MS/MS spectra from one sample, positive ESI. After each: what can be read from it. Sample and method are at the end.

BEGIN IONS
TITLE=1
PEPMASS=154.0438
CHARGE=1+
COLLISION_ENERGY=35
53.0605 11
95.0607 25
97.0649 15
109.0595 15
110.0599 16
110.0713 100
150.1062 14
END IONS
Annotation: Fragments with one fitting formula: 95.0607 C5H7N2+. No confident formula. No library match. Eluted at 5.2 min.

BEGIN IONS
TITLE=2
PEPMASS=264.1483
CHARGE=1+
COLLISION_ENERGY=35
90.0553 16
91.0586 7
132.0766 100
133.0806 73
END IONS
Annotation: Composition C8H19N6O4+; not identified further. What was isolated is the M+1 isotope of that ion. Confidence 0.95. Eluted at 7.5 min.

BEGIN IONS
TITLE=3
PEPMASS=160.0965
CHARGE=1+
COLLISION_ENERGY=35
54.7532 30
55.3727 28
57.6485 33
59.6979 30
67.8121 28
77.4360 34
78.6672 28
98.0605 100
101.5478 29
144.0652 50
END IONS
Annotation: Main product ions: 144.0652 C6H10NO3+, 98.0605 C5H8NO+. C7H14NO3+; most likely C7H13NO3 as [M+H]+. No structure assigned. Some main peaks are unassigned, so the spectrum may be mixed. Eluted at 8.8 min.

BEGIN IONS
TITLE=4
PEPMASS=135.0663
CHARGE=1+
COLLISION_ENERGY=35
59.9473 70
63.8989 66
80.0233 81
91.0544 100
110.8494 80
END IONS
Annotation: Tentative composition C6H7N4+. Some main peaks are unassigned, so the spectrum may be mixed. The spectrum may be mixed. Eluted at 22.7 min.

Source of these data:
Source: Mus musculus
MS platform: Thermo Q Exactive Orbitrap
Study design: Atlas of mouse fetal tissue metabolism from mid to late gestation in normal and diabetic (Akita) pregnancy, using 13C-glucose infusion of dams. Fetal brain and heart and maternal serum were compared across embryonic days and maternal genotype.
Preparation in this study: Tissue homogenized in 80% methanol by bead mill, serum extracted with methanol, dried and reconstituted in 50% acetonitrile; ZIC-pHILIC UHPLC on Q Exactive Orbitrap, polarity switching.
Treatment: 13C-glucose infusion of dam for 3 hours
Material: fetal brain
Health: diabetic pregnancy (hyperglycemic)
Time: embryonic day 15
Genotype: Akita diabetic dam
Data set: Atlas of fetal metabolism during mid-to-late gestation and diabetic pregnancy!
